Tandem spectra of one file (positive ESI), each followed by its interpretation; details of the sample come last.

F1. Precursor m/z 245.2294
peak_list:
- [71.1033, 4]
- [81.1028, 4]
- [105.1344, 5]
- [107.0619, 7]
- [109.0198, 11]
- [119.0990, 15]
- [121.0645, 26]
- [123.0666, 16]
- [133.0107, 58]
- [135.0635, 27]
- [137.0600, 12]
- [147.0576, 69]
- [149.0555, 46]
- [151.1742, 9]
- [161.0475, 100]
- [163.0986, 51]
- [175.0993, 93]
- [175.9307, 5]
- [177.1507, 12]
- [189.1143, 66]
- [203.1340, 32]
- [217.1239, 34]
Best ion formula, uncertain: C18H29+. A better scan would help confirm this. Some main peaks are unassigned, so the spectrum may be mixed. tR 888 s.

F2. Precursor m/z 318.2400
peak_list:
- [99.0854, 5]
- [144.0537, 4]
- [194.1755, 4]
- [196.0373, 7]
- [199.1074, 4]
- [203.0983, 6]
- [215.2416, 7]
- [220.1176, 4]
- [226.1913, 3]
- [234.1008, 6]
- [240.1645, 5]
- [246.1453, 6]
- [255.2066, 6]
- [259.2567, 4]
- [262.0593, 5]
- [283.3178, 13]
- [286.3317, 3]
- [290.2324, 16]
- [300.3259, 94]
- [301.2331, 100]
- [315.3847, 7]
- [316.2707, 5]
Composition C18H33NNaO2+; not identified further. This ion alone may not settle the call. tR 889 s.

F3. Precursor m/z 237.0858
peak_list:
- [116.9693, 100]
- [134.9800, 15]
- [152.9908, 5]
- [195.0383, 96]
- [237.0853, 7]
Likely calcium adduct ion: CaC8H21O3S+. Estimated probability 0.93. tR 901 s.

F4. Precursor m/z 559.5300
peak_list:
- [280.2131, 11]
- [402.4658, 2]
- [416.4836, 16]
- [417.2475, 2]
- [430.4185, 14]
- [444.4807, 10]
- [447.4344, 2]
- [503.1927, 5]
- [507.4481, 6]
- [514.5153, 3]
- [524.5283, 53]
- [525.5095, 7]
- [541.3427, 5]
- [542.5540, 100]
Best ion formula, uncertain: C36H67N2O2+. A better scan would help confirm this. Some main peaks are unassigned, so the spectrum may be mixed. tR 908 s.

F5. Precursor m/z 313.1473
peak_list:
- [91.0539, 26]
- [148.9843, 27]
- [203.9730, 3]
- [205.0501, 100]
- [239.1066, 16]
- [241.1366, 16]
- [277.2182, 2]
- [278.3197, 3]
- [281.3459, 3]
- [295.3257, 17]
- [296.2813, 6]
[M+H]+ of C19H20O4; probably Benzyl butyl phthalate, CCCCOC(=O)c1ccccc1C(=O)OCc1ccccc1 or a near isomer. Class: Benzene and substituted derivatives. A better scan would help confirm this. Estimated probability 0.87. tR 923 s.
Peak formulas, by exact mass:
239.1066: C16H15O2+
205.0501: C11H9O4+
91.0539: C7H7+
Candidates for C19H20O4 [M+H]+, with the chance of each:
Benzyl butyl phthalate, CCCCOC(=O)c1ccccc1C(=O)OCc1ccccc1, p=0.87
none of these, p=0.13

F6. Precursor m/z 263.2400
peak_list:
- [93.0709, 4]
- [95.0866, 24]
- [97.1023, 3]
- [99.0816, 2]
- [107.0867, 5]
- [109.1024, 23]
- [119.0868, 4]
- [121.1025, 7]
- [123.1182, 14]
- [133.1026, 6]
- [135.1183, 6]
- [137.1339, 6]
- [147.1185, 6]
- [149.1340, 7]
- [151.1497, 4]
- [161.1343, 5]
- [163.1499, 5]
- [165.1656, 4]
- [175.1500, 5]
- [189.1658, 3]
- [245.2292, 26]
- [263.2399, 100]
Likely formula C18H32O2 ([M+H-H2O]+, ion C18H31O+). Class: Fatty Acyls. Estimated probability 0.82. tR 925 s.
Peak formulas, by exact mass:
263.2399: C18H31O+ (precursor)
245.2292: C18H29+
189.1658: C14H21+
175.1500: C13H19+
165.1656: C12H21+
163.1499: C12H19+
161.1343: C12H17+
151.1497: C11H19+
149.1340: C11H17+
147.1185: C11H15+
137.1339: C10H17+
135.1183: C10H15+
133.1026: C10H13+
123.1182: C9H15+
121.1025: C9H13+
119.0868: C9H11+
109.1024: C8H13+
107.0867: C8H11+
99.0816: C6H11O+
97.1023: C7H13+
95.0866: C7H11+
93.0709: C7H9+

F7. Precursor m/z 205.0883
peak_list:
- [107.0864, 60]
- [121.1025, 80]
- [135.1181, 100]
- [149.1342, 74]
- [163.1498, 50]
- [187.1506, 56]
Composition C12H13O3+; not identified further. A better scan would help confirm this. tR 926 s.

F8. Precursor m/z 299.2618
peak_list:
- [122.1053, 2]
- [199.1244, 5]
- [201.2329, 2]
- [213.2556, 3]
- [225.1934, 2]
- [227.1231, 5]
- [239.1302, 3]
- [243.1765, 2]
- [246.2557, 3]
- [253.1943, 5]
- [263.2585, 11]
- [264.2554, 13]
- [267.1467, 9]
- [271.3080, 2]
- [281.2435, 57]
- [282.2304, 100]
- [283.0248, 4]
Best ion formula, uncertain: C18H35O3+. A better scan would help confirm this. Some main peaks are unassigned, so the spectrum may be mixed. tR 931 s.

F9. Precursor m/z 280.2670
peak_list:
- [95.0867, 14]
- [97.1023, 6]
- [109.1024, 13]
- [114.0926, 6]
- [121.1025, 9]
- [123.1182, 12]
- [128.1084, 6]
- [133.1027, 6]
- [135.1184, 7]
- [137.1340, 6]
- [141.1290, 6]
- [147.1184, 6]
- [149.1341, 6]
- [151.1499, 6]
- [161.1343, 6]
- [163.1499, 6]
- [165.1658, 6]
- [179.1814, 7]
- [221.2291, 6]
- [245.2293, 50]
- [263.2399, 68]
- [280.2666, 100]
Best ion formula, uncertain: C18H34NO+. Estimated probability 0.86. tR 934 s.
Peak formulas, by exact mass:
280.2666: C18H34NO+ (precursor)
263.2399: C18H31O+
245.2293: C18H29+
221.2291: C16H29+
179.1814: C13H23+
165.1658: C12H21+
163.1499: C12H19+
151.1499: C11H19+
149.1341: C11H17+
147.1184: C11H15+
141.1290: C9H17O+
137.1340: C10H17+
135.1184: C10H15+
133.1027: C10H13+
128.1084: C7H14NO+
123.1182: C9H15+
121.1025: C9H13+
114.0926: C6H12NO+
109.1024: C8H13+
97.1023: C7H13+
95.0867: C7H11+

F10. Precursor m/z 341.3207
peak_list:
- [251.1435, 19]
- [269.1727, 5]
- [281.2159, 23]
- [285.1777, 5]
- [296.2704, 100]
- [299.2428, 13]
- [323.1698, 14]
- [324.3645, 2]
Best ion formula, uncertain: C20H41N2O2+. A better scan would help confirm this. tR 949 s.

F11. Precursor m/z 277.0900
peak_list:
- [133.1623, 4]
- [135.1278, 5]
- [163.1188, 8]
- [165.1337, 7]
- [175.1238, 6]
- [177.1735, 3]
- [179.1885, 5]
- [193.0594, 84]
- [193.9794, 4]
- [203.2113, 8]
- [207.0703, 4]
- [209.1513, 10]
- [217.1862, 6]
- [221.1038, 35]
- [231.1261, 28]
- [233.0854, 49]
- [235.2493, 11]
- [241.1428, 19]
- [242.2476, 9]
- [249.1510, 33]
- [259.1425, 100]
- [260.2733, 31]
Best ion formula, uncertain: C18H13O3+. A better scan would help confirm this. Some main peaks are unassigned, so the spectrum may be mixed. tR 955 s.

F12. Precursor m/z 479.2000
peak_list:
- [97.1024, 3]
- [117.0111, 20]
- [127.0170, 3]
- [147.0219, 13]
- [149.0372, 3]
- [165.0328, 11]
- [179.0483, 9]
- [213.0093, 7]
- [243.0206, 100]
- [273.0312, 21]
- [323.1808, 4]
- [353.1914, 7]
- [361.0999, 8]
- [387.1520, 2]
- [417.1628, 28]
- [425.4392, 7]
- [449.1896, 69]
Best ion formula, uncertain: C21H37O8P2+. Estimated probability 0.68. tR 955 s.
Peak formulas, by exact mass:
449.1896: C20H35O7P2+
417.1628: C19H31O6P2+
361.0999: C15H23O6P2+
353.1914: C19H30O4P+
273.0312: C7H15O7P2+
213.0093: C5H11O5P2+
179.0483: C6H12O4P+
165.0328: C5H10O4P+
147.0219: C5H8O3P+

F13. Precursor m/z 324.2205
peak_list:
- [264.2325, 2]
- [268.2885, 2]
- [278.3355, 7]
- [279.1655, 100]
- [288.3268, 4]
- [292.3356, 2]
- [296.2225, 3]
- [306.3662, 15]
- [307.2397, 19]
Best ion formula, uncertain: C18H30NO4+. A better scan would help confirm this. Some main peaks are unassigned, so the spectrum may be mixed. tR 962 s.

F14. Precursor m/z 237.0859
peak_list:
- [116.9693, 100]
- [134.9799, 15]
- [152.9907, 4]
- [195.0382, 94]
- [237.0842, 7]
Likely calcium adduct ion: CaC8H21O3S+. Estimated probability 0.93. tR 978 s.

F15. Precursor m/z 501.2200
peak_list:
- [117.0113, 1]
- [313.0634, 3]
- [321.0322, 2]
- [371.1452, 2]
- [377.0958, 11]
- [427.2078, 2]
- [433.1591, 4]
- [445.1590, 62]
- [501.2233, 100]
Formula candidates: C31H34O4P+ (score 0.56, explains 96%). If right, neutral C31H33O4P, [M+H]+. If C31H34O4P+: peaks explained: 445.1590 C27H26O4P+, 433.1591 C26H26O4P+, 377.0958 C22H18O4P+, 313.0634 C17H14O4P+. Losses from the precursor: C4H8 to 445.1590. tR 984 s.

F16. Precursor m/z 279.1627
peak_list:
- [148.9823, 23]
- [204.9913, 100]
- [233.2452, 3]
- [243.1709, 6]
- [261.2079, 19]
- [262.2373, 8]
Composition C16H23O4+; not identified further. A better scan would help confirm this. Some main peaks are unassigned, so the spectrum may be mixed. tR 989 s.

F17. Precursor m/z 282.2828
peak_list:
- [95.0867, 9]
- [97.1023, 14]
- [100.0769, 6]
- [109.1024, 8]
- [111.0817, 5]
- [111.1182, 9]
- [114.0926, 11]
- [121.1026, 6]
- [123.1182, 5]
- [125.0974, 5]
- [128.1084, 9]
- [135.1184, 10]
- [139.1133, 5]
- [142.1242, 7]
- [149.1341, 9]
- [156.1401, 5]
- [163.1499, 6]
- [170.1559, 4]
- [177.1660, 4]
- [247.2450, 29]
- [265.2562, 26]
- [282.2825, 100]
Tentatively the lipid FA 18:1 amide (C18H35NO, [M+H]+). Estimated probability 0.53. tR 991 s.
Peak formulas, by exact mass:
282.2825: C18H36NO+ (precursor)
265.2562: C18H33O+
247.2450: C18H31+
170.1559: C10H20NO+
156.1401: C9H18NO+
149.1341: C11H17+
142.1242: C8H16NO+
139.1133: C9H15O+
135.1184: C10H15+
128.1084: C7H14NO+
125.0974: C8H13O+
123.1182: C9H15+
121.1026: C9H13+
114.0926: C6H12NO+
111.1182: C8H15+
111.0817: C7H11O+
109.1024: C8H13+
100.0769: C5H10NO+
97.1023: C7H13+
95.0867: C7H11+

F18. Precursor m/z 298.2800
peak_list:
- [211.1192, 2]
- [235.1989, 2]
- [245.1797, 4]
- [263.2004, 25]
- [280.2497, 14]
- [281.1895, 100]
Composition C18H36NO2+; not identified further. A better scan would help confirm this. Some main peaks are unassigned, so the spectrum may be mixed. tR 995 s.

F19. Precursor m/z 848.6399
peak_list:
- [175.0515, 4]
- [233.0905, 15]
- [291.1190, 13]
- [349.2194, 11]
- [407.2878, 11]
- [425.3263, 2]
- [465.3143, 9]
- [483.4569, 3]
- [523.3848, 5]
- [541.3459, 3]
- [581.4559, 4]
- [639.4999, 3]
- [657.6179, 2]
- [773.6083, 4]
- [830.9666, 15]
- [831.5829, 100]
Composition C42H90NO15+; not identified further. A better scan would help confirm this. Some main peaks are unassigned, so the spectrum may be mixed. tR 999 s.

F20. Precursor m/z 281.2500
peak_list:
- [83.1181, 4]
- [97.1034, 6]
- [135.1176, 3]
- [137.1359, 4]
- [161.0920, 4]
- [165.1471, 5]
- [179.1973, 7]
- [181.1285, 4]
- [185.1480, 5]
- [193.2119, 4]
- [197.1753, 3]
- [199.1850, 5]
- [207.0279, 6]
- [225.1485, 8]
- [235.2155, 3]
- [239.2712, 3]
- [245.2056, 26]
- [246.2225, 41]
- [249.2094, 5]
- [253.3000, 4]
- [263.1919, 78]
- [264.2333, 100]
Composition C18H33O2+; not identified further. A better scan would help confirm this. Some main peaks are unassigned, so the spectrum may be mixed. tR 1002 s.

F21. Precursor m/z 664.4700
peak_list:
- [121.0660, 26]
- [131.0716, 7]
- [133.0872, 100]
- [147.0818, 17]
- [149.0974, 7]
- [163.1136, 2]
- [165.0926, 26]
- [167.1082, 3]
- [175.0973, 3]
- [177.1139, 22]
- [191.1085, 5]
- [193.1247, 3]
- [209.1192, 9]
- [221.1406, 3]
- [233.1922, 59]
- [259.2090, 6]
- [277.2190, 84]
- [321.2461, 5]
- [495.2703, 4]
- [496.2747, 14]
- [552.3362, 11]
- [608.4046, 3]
[M+NH4]+ of C34H62O11; a weak lead is Oxtoxynol-10, CC(C)(C)CC(C)(C)c1ccc(OCCOCCOCCOCCOCCOCCOCCOCCOCCOCCO)cc1 or something close to it. Class: Benzene and substituted derivatives. Estimated probability 0.51. tR 1011 s.
Peak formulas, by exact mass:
321.2461: C20H33O3+
277.2190: C18H29O2+
259.2090: C18H27O+
233.1922: C16H25O+
209.1192: C12H17O3+
191.1085: C12H15O2+
177.1139: C8H17O4+
165.0926: C10H13O2+
149.0974: C10H13O+
147.0818: C10H11O+
133.0872: C6H13O3+
131.0716: C6H11O3+
121.0660: C8H9O+
Candidates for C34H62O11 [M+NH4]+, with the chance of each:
Oxtoxynol-10, CC(C)(C)CC(C)(C)c1ccc(OCCOCCOCCOCCOCCOCCOCCOCCOCCOCCO)cc1, p=0.29
CCCCCCCCc1ccc(OCCOCCOCCOCCOCCOCCOCCOCCOCCOCCO)cc1, p=0.09
CCCCCC(C)(C)c1ccc(OCCOCCOCCOCCOCCOCCOCCOCCOCCOCCO)cc1, p=0.03
none of these, p=0.59

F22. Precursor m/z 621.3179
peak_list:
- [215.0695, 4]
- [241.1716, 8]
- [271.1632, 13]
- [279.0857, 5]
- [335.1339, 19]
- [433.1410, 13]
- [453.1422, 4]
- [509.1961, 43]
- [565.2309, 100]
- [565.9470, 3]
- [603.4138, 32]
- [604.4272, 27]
Composition C33H51O7P2+; not identified further. A better scan would help confirm this. Some main peaks are unassigned, so the spectrum may be mixed. tR 1016 s.

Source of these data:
Species: Mus musculus
Acquired on: LTQ Orbitrap Velos
Preparation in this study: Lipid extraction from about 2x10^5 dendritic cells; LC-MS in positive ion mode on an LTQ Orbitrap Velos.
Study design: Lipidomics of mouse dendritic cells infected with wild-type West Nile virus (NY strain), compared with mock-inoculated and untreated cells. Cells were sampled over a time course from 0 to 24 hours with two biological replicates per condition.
Treatment: West Nile virus wild type (WNV-NY)
Method: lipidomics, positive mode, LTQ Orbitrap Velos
Material: dendritic cells
Time: 4 h
Title: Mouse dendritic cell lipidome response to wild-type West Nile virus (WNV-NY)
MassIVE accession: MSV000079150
